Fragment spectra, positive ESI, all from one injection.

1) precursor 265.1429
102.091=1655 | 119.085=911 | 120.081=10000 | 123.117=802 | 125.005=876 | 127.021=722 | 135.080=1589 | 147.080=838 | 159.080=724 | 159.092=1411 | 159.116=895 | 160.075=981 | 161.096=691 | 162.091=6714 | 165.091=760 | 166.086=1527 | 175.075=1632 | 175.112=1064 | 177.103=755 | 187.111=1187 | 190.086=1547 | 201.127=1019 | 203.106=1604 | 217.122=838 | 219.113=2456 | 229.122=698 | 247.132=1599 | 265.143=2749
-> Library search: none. No formula scored well. Losses from the precursor: H2O to 247.132, CH2O2 + H2O to 201.127. By mass alone: 159.116 C12H15+, 159.092 C10H11N2+, 135.080 C9H11O+, 123.117 C9H15+, 120.081 C8H10N+, 119.085 C9H11+, 102.091 C5H12NO+. Possible markers: 120.081 (phenylalanine immonium). RT 151 s.

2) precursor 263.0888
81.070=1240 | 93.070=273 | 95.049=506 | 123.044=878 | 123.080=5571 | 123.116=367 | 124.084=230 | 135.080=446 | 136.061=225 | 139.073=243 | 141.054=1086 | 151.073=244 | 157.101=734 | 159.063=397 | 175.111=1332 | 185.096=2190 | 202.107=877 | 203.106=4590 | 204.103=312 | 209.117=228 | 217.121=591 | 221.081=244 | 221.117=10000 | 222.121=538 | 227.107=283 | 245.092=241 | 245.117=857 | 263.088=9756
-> Tentative composition C12H16NaO5+. A better scan would help confirm this. RT 161 s.

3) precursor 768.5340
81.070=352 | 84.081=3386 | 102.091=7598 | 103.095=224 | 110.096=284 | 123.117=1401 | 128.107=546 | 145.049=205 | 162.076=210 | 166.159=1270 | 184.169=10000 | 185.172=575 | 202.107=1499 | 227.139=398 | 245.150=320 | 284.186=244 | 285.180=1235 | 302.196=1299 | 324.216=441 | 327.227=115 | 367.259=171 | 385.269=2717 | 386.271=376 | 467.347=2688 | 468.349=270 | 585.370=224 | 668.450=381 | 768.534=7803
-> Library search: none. No formula scored well. By mass alone: 166.159 C11H20N+, 128.107 C7H14NO+, 123.117 C9H15+, 102.091 C5H12NO+, 84.081 C5H10N+. Possible markers: 84.081 (lysine or pipecolate immonium). RT 154 s.

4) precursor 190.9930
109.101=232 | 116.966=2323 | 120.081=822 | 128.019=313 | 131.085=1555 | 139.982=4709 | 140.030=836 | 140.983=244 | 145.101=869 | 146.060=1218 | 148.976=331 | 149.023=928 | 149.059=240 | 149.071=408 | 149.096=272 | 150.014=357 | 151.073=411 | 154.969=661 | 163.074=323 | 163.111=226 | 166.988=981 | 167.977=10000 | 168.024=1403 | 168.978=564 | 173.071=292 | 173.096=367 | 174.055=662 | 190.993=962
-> Reads as inorganic or metal-containing ion. RT 156 s.

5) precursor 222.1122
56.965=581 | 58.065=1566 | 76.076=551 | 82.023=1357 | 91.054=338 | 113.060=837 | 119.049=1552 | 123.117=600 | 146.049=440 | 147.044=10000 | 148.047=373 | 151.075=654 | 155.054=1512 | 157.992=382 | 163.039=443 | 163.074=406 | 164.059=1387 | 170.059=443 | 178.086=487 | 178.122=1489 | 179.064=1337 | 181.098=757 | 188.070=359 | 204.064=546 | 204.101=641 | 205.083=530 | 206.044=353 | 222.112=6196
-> C12H16NO3+; most likely C12H15NO3 as [M+H]+. No structure assigned. RT 154 s.

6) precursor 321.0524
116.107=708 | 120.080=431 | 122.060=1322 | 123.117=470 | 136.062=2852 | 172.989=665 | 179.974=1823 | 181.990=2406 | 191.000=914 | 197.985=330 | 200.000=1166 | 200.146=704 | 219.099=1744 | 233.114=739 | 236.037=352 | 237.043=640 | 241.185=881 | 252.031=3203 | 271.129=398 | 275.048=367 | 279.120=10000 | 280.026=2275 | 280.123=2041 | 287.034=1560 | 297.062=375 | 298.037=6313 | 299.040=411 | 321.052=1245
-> Reads as iron adduct ion (FeC13H17N2O4+). A better scan would help confirm this. RT 164 s.

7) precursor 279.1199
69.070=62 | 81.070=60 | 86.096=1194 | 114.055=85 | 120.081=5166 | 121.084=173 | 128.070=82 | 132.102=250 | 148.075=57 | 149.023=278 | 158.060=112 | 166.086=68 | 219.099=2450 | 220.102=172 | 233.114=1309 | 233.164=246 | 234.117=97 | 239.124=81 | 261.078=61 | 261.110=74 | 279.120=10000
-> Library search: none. No formula scored well. Losses from the precursor: CH2O2 to 233.114, C2H4O2 to 219.099. By mass alone: 120.081 C8H10N+, 86.096 C5H12N+. Possible markers: 120.081 (phenylalanine immonium), 86.096 (leucine or isoleucine immonium). RT 164 s.

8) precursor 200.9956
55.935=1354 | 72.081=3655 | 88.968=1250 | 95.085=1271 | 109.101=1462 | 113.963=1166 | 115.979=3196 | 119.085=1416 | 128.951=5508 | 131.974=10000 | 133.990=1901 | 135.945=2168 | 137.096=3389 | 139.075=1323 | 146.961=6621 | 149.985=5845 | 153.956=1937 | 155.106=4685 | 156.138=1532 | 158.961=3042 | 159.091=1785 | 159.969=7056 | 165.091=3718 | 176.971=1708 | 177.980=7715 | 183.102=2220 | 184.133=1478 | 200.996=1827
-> Reads as inorganic or metal-containing ion. RT 154 s.

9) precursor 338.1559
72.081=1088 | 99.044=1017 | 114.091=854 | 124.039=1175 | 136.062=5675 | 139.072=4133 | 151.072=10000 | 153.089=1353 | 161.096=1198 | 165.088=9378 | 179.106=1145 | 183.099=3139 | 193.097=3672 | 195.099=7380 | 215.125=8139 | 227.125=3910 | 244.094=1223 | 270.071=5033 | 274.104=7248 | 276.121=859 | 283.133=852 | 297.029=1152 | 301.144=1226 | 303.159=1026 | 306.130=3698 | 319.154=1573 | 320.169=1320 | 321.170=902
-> Tentative composition C15H25NNaO6+. A better scan would help confirm this. RT 164 s.

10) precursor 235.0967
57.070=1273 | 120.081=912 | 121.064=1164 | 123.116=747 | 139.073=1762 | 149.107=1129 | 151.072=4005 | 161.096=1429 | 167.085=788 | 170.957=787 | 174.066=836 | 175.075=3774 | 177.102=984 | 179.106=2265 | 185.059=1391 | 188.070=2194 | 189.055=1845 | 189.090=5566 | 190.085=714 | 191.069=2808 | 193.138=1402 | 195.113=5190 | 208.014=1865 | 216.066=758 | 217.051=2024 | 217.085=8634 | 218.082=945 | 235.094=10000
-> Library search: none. No formula scored well. Losses from the precursor: C2H6O to 189.055, C2H4O2 to 175.075, C2H2O3 to 161.096. By mass alone: 121.064 C8H9O+, 57.070 C4H9+. RT 156 s.

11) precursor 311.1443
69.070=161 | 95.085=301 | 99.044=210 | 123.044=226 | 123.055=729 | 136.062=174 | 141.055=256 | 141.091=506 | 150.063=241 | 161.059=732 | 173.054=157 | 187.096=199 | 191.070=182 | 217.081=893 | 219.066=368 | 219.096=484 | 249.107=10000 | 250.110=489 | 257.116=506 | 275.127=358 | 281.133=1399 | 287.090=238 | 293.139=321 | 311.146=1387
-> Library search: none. No formula scored well. By mass alone: 141.091 C8H13O2+. RT 153 s.

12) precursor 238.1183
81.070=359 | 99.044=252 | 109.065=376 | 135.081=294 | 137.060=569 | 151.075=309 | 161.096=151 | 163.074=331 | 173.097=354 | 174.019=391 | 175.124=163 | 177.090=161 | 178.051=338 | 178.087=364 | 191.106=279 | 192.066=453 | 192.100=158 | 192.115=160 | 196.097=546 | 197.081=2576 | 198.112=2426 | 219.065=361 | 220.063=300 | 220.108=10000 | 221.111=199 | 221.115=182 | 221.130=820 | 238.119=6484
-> Tentative composition C11H16N3O3+. A better scan would help confirm this. RT 157 s.

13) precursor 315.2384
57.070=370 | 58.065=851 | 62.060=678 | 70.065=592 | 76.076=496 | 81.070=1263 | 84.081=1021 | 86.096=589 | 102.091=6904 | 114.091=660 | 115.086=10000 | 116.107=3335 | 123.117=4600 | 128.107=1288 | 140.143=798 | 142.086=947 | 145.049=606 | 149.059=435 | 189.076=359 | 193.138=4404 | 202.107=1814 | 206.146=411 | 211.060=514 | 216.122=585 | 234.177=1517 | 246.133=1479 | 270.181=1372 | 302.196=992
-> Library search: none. Formula candidates: C15H31N4O3+ 0.21. Losses from the precursor: C2H7N to 270.181. By mass alone: 142.086 C7H12NO2+, 128.107 C7H14NO+, 116.107 C6H14NO+, 115.086 C5H11N2O+, 102.091 C5H12NO+, 84.081 C5H10N+, 81.070 C6H9+, 58.065 C3H8N+. RT 165 s.

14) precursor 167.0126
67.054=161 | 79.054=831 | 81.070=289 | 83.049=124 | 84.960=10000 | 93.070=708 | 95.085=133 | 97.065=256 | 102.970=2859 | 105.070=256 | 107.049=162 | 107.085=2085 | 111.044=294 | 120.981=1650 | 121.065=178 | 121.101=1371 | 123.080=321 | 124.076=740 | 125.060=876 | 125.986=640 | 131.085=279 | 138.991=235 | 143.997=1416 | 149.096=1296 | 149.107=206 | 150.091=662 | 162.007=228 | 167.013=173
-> Reads as calcium adduct ion (CaC5H7N2O2+). A better scan would help confirm this. RT 163 s.

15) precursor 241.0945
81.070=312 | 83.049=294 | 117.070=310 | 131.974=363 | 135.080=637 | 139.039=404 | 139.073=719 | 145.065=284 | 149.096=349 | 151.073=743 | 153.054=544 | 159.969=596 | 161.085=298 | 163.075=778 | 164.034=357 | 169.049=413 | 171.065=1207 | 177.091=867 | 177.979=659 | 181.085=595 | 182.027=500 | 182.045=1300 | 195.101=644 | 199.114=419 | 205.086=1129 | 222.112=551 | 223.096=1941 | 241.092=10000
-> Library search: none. No formula scored well. By mass alone: 171.065 C8H11O4+, 169.049 C8H9O4+, 135.080 C9H11O+, 117.070 C9H9+, 83.049 C5H7O+, 81.070 C6H9+. RT 153 s.

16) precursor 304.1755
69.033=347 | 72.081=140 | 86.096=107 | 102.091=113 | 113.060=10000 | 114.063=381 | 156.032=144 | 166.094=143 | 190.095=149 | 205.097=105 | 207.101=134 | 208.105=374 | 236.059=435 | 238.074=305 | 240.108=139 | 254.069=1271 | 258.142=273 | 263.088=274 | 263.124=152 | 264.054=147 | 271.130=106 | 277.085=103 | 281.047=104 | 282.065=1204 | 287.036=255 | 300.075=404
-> Tentatively C=C(C)C(=O)OCCOCCOCCOC(=O)C(=C)C (C14H22O6, [M+NH4]+). Class: Carboxylic acids and derivatives. RT 163 s.
Possible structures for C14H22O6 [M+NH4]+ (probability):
  C=C(C)C(=O)OCCOCCOCCOC(=O)C(=C)C, p=0.64
  none of these, p=0.36

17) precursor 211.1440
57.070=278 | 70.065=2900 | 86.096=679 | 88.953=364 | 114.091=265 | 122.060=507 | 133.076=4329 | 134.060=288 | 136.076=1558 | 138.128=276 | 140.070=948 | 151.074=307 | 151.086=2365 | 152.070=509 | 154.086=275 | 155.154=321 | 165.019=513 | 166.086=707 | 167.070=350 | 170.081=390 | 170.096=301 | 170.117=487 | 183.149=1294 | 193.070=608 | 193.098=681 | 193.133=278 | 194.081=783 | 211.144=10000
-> [M+H]+ of C11H18N2O2; a weak lead is Cyclo(proline-leucine), CC(C)CC1NC(=O)C2CCCN2C1=O or something close to it. Class: Carboxylic acids and derivatives. A better scan would help confirm this. RT 153 s.
Possible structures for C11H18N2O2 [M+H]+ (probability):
  Cyclo(proline-leucine), CC(C)CC1NC(=O)C2CCCN2C1=O, p=0.58
  none of these, p=0.42

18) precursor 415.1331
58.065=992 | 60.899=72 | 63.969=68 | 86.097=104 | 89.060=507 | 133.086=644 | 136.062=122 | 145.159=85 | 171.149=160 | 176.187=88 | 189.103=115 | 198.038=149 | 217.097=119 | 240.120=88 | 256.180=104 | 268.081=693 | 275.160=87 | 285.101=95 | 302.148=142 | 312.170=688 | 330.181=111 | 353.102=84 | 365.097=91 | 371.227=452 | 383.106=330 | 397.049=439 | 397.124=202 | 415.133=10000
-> Tentatively COC(=O)NC(C(=O)OC)C(O)Cc1c(C)nc2n(C)c3nc[nH]c3c(=O)n12 (C16H20N6O6, [M+Na]+). This ion alone may not settle the call. RT 158 s.

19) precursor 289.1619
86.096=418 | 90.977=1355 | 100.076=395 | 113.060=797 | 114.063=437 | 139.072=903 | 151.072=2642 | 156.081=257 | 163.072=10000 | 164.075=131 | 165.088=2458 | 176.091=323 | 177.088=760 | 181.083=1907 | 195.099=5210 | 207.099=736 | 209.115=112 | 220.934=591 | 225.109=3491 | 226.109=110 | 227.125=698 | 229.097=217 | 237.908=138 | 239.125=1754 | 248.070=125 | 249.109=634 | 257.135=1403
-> C10H21N6O4+; most likely C10H20N6O4 as [M+H]+. No structure assigned. RT 153 s.

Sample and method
Organism: Alternaria
Acquired on: Q Exactive
Time: 3 weeks
Extract: ethyl acetate
Material: fungal culture extract
Method: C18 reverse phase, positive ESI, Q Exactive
Dataset: Chemical and Genetic Fungal Diversity
